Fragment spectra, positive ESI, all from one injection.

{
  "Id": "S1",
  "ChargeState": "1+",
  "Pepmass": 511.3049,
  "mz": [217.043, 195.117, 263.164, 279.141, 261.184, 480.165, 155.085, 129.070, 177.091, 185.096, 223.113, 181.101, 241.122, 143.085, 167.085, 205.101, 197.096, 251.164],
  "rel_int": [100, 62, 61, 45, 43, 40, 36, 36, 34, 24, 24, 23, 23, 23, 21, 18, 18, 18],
  "ion": ["", "C15H15+", "C16H23O3+", "", "C17H25O2+", "", "C12H11+", "C10H9+", "C11H13O2+", "C13H13O+", "C16H15O+", "C14H13+", "C16H17O2+", "C11H11+", "C13H11+", "C16H13+", "C14H13O+", "C15H23O3+"]
}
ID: Tentative composition C31H43O6+. A better scan would help confirm this. (p = 0.73). Observed at 301 s.

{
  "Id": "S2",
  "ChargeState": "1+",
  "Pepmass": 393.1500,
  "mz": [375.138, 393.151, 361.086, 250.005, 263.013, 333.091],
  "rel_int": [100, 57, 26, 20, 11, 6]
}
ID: Precursor loses H2O to 375.138. Tentative formulas, best first: C24H22FO4+, score 0.22. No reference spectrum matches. Observed at 302 s.

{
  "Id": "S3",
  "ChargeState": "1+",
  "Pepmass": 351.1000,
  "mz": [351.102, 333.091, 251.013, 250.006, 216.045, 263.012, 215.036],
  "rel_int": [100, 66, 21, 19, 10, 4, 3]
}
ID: Tentative formulas, best first: C19H16ClN4O+, score 0.60. Top candidate: [M+H]+ of C19H15ClN4O. Under C19H16ClN4O+: main product ions: 333.091 C19H14ClN4+, 215.036 C12H8ClN2+. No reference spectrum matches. Observed at 303 s.

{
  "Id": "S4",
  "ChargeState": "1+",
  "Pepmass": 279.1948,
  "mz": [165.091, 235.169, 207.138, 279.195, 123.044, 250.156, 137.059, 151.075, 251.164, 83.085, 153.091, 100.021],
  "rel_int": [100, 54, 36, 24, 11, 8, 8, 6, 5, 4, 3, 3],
  "ion": ["C10H13O2+", "C15H23O2+ (loss of C2H4O)", "C13H19O2+ (loss of C4H8O)", "C17H27O3+ precursor", "C7H7O2+", "", "C8H9O2+", "C9H11O2+", "C15H23O3+ (loss of C2H4)", "C6H11+", "", ""]
}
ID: Ion C17H27O3+, likely [M+H]+ of C17H26O3; structure open. (p = 0.86). Observed at 305 s.

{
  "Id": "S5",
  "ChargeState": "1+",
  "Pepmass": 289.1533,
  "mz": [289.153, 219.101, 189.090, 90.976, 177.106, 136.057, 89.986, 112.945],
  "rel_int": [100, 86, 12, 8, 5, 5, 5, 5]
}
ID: Tentative formulas, best first: C16H21N2O3+, score 0.08. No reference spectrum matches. Observed at 309 s.

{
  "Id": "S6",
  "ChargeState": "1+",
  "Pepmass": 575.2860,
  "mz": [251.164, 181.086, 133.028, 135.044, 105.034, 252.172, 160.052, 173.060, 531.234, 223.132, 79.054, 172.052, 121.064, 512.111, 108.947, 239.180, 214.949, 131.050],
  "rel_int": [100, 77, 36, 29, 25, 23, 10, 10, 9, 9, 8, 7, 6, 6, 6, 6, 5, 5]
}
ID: Tentative formulas, best first: C31H43O10+, score 0.75. Top candidate: [M+H]+ of C31H42O10. Under C31H43O10+: assigned ions: 251.164 C15H23O3+, 239.180 C18H23+, 223.132 C13H19O3+, 181.086 C10H13O3+, 173.060 C11H9O2+, 135.044 C8H7O2+, 133.028 C8H5O2+, 131.050 C9H7O+, 121.064 C8H9O+, 105.034 C7H5O+, 79.054 C6H7+. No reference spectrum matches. Observed at 309 s.

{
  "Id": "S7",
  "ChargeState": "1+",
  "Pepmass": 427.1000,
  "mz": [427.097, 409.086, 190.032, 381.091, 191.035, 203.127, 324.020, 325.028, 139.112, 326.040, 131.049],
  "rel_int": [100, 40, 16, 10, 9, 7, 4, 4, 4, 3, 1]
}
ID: Fragments with one fitting formula: 139.112 C9H15O+. Tentative formulas, best first: C18H22FN2O5P2+, score 0.16. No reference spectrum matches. Observed at 309 s.

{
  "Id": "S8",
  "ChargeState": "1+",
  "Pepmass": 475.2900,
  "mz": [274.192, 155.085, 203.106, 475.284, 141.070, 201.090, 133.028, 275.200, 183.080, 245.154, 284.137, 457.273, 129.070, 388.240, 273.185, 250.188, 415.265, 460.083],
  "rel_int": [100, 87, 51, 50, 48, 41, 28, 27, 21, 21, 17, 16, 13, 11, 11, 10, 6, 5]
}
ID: Fragments with one fitting formula: 155.085 C12H11+, 141.070 C11H9+, 129.070 C10H9+. No confident formula. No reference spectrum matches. Observed at 314 s.

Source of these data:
Species: Pseudomonas
Mass spectrometer: Q Exactive
Preparation in this study: Crude Pseudomonas extract fractionated by SPE (20-100%) and numbered chromatographic fractions; LC-MS/MS on a Q Exactive.
This injection: fraction: 19
Dataset: Fractions Pseudomonas
